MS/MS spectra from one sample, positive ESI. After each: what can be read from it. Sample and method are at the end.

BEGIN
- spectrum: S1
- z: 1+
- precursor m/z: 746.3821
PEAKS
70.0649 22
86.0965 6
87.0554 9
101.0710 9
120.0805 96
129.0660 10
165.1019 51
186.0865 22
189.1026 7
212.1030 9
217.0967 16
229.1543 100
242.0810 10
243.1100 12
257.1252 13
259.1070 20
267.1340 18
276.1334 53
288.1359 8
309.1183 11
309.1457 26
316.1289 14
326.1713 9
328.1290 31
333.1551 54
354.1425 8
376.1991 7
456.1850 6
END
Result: Small ions: 165.1019 C9H13N2O+, 129.0660 C5H9N2O2+, 120.0805 C8H10N+, 101.0710 C4H9N2O+, 87.0554 C3H7N2O+, 86.0965 C5H12N+, 70.0649 C4H8N+. Possible markers: 120.0805 (phenylalanine immonium), 70.0649 (proline immonium). tR 5.6 min.

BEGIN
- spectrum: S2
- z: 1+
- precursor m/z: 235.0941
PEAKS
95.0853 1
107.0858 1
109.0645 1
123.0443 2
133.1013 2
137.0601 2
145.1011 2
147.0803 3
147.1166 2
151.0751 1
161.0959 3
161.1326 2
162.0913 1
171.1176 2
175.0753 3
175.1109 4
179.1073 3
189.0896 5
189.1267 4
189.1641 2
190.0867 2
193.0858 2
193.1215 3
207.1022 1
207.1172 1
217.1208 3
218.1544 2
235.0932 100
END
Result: Ion formula C11H16NaO4+; adduct and structure open. Another ion of the same compound would help confirm this. tR 5.7 min.

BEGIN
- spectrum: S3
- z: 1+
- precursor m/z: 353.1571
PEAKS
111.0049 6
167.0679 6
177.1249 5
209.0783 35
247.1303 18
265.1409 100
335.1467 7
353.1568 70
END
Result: Ion C16H26NaO7+, likely [M+Na]+ of C16H26O7; structure open. Confidence 0.84. tR 5.8 min.
Peak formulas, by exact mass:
111.0049: C3H4NaO3+
167.0679: C7H12NaO3+
177.1249: C10H18NaO+
209.0783: C9H14NaO4+
247.1303: C13H20NaO3+
265.1409: C13H22NaO4+ (C3H4O3 lost)
335.1467: C16H24NaO6+ (H2O lost)
353.1568: C16H26NaO7+ (precursor)

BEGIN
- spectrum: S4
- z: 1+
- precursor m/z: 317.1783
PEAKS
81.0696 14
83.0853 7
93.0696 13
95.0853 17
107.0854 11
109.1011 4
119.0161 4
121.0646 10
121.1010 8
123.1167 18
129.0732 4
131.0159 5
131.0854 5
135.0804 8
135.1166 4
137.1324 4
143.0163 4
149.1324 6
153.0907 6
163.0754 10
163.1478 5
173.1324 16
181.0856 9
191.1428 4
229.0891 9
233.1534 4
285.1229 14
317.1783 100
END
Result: Small ions: 173.1324 C13H17+, 163.1478 C12H19+, 149.1324 C11H17+, 137.1324 C10H17+, 135.1166 C10H15+, 131.0854 C10H11+, 123.1167 C9H15+, 121.1010 C9H13+, 109.1011 C8H13+, 107.0854 C8H11+, 95.0853 C7H11+, 93.0696 C7H9+, 83.0853 C6H11+, 81.0696 C6H9+. Candidate ion formulas, none certain: C16H29O4S+ (score 0.39, explains 94%). tR 5.9 min.

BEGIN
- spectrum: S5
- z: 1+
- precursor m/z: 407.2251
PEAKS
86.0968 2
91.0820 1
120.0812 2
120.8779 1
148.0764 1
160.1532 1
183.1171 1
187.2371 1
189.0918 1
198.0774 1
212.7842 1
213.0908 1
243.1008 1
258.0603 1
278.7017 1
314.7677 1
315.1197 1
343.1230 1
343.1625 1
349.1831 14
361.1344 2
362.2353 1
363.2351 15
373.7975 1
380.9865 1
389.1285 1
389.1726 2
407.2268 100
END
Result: Precursor loses CO2 to 363.2351. Small ions: 86.0968 C5H12N+. tR 5.9 min.

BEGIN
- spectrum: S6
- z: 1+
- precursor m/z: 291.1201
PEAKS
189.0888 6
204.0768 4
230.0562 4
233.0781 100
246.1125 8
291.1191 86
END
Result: Unassigned. tR 5.9 min.

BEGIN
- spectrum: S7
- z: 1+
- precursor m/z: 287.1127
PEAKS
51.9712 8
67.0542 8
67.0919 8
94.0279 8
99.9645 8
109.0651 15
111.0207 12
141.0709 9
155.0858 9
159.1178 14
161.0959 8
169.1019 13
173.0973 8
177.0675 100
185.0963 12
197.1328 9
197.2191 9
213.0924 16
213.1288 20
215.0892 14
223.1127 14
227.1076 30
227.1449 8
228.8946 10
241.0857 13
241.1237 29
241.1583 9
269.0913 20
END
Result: Ion formula C13H19O7+; adduct and structure open. Another ion of the same compound would help confirm this. tR 6.1 min.

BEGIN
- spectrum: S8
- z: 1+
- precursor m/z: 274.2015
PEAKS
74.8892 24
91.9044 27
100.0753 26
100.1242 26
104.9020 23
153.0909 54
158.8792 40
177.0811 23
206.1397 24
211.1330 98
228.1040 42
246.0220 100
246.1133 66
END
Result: Small ions: 100.0753 C5H10NO+. tR 6.3 min.

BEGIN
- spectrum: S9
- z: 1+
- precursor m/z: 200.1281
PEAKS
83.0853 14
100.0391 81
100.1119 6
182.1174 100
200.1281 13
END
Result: Likely 4-(cyclohexylamino)-4-oxobutanoic acid, O=C(O)CCC(=O)NC1CCCCC1 (C10H17NO3, [M+H]+). Likely class: Fatty Acyls. Confidence 0.72. tR 6.4 min.
Peak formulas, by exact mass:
83.0853: C6H11+ (*C1CCCCC1)
100.0391: C4H6NO2+
100.1119: C6H14N+ (*NC1CCCCC1)
182.1174: C10H16NO2+ (H2O lost)
200.1281: C10H18NO3+ (precursor)
Candidates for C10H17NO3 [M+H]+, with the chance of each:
4-(cyclohexylamino)-4-oxobutanoic acid, O=C(O)CCC(=O)NC1CCCCC1 (72%)
something else (28%)

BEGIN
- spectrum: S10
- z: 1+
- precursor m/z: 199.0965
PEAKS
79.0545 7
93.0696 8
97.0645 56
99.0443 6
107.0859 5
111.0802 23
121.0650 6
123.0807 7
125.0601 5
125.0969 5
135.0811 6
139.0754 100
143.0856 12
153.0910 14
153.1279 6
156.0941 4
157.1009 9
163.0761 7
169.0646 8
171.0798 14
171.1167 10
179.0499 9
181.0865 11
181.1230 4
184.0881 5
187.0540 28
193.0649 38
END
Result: Ion C10H15O4+, likely [M+H]+ of C10H14O4; structure open. A better scan would help confirm this. Confidence 0.72. tR 6.7 min.
Peak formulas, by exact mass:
79.0545: C6H7+
93.0696: C7H9+
97.0645: C6H9O+
99.0443: C5H7O2+
107.0859: C8H11+ (C2H4O4 lost)
111.0802: C7H11O+ (C3H4O3 lost)
121.0650: C8H9O+ (C2H6O3 lost)
123.0807: C8H11O+ (C2H4O3 lost)
125.0601: C7H9O2+ (C3H6O2 lost)
135.0811: C9H11O+ (CH2O2 + H2O lost)
139.0754: C8H11O2+ (C2H4O2 lost)
153.0910: C9H13O2+ (CH2O2 lost)

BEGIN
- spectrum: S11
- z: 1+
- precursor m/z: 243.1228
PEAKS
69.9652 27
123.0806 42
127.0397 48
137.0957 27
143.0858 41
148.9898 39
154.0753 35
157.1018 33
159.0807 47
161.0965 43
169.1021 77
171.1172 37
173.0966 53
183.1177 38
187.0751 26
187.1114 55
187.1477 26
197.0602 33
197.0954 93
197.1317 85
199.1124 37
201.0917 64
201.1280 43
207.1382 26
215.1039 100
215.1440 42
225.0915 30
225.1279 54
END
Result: Small ions: 137.0957 C9H13O+, 123.0806 C8H11O+. tR 6.8 min.

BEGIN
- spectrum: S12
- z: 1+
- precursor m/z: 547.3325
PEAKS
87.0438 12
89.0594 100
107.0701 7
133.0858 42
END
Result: Likely dodecaethylene glycol, OCCOCCOCCOCCOCCOCCOCCOCCOCCOCCOCCOCCO (C24H50O13, [M+H]+). Likely class: Organooxygen compounds. Confidence 0.84. tR 6.9 min.
Peak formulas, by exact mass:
87.0438: C4H7O2+
89.0594: C4H9O2+ (*CCOCCO)
107.0701: C4H11O3+ (*OCCOCCO)
133.0858: C6H13O3+ (*CCOCCOCCO)
Candidates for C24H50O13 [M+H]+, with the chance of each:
dodecaethylene glycol, OCCOCCOCCOCCOCCOCCOCCOCCOCCOCCOCCOCCO (84%)
something else (16%)

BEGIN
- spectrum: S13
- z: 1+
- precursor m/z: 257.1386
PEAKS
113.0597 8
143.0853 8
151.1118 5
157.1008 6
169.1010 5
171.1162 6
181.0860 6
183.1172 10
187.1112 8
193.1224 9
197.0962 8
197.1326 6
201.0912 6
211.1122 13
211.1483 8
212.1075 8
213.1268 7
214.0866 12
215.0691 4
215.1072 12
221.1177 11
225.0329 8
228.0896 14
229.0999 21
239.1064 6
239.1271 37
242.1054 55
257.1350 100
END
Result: Precursor loses H2O to 239.1271, 2 H2O to 221.1177, CH2O2 + H2O to 193.1224. Small ions: 151.1118 C10H15O+, 113.0597 C6H9O2+. tR 7.1 min.

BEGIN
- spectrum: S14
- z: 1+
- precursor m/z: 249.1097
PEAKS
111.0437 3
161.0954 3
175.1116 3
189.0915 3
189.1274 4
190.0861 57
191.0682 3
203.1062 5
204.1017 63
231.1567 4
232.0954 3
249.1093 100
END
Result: Ion formula C12H18NaO4+; adduct and structure open. Another ion of the same compound would help confirm this. Much of the strong signal is not assigned to this ion. tR 7.2 min.

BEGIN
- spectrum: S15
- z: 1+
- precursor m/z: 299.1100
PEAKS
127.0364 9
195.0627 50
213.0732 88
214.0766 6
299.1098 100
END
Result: Likely 3R-[3R-(3R-Hydroxybutyryloxy)-butyryloxy)buteric acid, CC(O)CC(=O)OC(C)CC(=O)OC(C)CC(=O)O (C12H20O7, [M+Na]+). Confidence 0.71. tR 7.2 min.
Peak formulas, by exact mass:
127.0364: C4H8NaO3+
195.0627: C8H12NaO4+
213.0732: C8H14NaO5+ (C4H6O2 lost)
299.1098: C12H20NaO7+ (precursor)
Candidates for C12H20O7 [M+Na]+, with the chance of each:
3R-[3R-(3R-Hydroxybutyryloxy)-butyryloxy)buteric acid, CC(O)CC(=O)OC(C)CC(=O)OC(C)CC(=O)O (71%)
something else (29%)

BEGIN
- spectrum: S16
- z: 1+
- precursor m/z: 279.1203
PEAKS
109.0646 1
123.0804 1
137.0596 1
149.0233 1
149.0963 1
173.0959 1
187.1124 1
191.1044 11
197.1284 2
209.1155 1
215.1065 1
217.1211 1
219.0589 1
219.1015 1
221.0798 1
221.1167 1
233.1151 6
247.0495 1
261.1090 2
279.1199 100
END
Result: Ion C13H20NaO5+, likely [M+Na]+ of C13H20O5; structure open. Confidence 0.84. tR 7.2 min.
Peak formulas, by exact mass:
109.0646: C7H9O+
123.0804: C8H11O+
137.0596: C8H9O2+
149.0233: C8H5O3+
149.0963: C10H13O+
173.0959: C12H13O+
191.1044: C10H16NaO2+ (C3H4O3 lost)
219.1015: C13H15O3+ (H5NaO2 lost)
221.1167: C13H17O3+ (H3NaO2 lost)
233.1151: C12H18NaO3+ (CH2O2 lost)
261.1090: C13H18NaO4+ (H2O lost)
279.1199: C13H20NaO5+ (precursor)

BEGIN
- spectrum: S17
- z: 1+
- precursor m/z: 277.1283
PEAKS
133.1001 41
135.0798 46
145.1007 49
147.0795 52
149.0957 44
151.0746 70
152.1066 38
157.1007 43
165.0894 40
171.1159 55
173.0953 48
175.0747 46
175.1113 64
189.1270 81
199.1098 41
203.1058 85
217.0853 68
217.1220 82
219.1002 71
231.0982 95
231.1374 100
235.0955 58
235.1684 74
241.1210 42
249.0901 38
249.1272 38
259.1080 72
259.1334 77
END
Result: Ion formula C12H21O7+; adduct and structure open. Another ion of the same compound would help confirm this. tR 7.2 min.

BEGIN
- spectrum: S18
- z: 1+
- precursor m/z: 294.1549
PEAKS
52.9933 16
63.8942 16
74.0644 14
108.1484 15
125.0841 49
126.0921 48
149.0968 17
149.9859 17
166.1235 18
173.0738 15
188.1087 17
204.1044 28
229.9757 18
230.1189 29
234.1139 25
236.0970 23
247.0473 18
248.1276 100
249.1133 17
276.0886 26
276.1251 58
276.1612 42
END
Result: Ion formula C12H24NO7+; adduct and structure open. Another ion of the same compound would help confirm this. tR 7.2 min.

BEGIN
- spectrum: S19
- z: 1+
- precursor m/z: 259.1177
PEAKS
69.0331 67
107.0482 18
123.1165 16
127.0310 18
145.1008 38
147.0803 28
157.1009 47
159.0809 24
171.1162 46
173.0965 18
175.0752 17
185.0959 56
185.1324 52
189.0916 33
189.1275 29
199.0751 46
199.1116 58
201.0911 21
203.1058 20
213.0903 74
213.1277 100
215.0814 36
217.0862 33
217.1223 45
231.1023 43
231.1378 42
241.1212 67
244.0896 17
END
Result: Small ions: 123.1165 C9H15+, 69.0331 C4H5O+. tR 7.2 min.

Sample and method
MS platform: LTQ Orbitrap Elite
Study design: Non-targeted LC-MS/MS of the exometabolome of an Ostreopsis dinoflagellate culture. Supernatant was extracted on PPL cartridges at pH 2 and pH 8 and compared with blanks and a palytoxin standard.
Sample metadata: run type: blank
Project: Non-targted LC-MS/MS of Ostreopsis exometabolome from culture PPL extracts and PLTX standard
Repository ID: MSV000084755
